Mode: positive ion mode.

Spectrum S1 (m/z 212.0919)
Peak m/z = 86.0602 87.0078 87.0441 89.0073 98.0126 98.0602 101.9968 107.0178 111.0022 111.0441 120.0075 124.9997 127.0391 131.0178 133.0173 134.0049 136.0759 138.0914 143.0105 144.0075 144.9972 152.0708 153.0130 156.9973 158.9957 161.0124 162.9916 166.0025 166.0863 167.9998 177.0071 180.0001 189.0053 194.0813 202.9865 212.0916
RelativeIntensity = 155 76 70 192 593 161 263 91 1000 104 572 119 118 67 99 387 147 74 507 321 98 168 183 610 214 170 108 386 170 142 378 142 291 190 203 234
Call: Ion formula C10H14NO4+; adduct and structure open. This scan alone may not settle the call. Much of the strong signal is not assigned to this ion. Retention 5.5 min.

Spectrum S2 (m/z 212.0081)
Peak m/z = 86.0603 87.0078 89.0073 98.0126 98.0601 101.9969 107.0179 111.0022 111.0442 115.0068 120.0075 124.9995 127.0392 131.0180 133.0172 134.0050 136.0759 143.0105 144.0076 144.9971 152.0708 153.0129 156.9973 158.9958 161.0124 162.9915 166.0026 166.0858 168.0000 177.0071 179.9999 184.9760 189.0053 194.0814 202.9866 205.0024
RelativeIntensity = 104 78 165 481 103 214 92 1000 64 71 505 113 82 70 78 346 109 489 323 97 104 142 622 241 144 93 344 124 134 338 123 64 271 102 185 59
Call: Neutral losses: CH2O2 to 166.0026. Retention 5.4 min.

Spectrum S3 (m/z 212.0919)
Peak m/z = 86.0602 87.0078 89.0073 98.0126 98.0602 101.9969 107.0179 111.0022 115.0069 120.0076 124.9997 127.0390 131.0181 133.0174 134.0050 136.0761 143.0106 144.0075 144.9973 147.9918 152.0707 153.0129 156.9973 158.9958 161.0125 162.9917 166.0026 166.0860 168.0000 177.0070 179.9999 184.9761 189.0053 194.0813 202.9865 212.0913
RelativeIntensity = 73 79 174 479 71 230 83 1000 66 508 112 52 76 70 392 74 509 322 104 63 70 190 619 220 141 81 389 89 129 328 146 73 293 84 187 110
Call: Ion formula C10H14NO4+; adduct and structure open. This scan alone may not settle the call. Much of the strong signal is not assigned to this ion. Retention 5.3 min.

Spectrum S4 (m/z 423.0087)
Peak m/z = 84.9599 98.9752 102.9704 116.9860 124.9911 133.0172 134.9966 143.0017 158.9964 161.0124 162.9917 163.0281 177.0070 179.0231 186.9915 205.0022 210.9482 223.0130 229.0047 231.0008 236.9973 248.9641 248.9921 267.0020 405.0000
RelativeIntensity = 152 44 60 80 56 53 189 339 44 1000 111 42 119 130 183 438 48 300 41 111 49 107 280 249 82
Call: Reads as metal adduct ion. Retention 5.6 min.

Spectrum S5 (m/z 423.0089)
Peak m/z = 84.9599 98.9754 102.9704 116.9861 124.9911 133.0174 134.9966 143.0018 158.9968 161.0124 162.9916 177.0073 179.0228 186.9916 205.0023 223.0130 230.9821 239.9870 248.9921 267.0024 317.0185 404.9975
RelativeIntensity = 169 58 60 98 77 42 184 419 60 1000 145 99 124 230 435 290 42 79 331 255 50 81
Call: Reads as metal adduct ion. Retention 5.4 min.

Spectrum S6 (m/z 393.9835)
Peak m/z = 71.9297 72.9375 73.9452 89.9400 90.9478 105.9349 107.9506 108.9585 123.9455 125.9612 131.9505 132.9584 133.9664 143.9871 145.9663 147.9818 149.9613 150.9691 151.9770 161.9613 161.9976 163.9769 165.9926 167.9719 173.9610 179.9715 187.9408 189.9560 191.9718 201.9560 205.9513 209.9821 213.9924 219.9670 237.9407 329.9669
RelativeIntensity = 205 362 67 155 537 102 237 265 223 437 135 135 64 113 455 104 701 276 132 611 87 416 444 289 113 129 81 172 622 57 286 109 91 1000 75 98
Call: Reads as inorganic or metal-containing ion. Retention 5.4 min.

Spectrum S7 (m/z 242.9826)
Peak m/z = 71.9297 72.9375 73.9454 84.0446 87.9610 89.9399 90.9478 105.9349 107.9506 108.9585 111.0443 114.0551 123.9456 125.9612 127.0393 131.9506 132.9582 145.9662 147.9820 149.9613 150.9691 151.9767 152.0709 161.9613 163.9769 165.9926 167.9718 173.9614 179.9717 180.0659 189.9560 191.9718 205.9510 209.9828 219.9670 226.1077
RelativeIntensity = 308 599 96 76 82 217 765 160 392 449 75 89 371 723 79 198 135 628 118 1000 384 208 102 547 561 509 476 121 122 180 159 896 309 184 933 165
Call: Reads as inorganic or metal-containing ion. Retention 5.3 min.

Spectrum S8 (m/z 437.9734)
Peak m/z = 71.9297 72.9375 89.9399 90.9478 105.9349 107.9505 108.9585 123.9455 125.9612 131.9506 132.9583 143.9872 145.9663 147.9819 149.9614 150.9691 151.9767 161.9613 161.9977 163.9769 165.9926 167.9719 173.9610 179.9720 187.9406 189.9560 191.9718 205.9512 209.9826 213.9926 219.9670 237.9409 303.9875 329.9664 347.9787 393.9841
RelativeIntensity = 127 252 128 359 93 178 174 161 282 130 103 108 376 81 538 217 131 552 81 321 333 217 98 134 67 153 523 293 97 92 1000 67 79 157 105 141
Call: Reads as inorganic or metal-containing ion. Retention 5.4 min.

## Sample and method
Organism or sample type: Solanum lycopersicum
Mass spectrometer: Q Exactive
Sample: extract: methanol-water (1:1); method: Scherzo column, positive ESI, Q Exactive; material: Core
Study: Tomato Endophyte Positive Mode
Tags: Tomato, Endophyte
Repository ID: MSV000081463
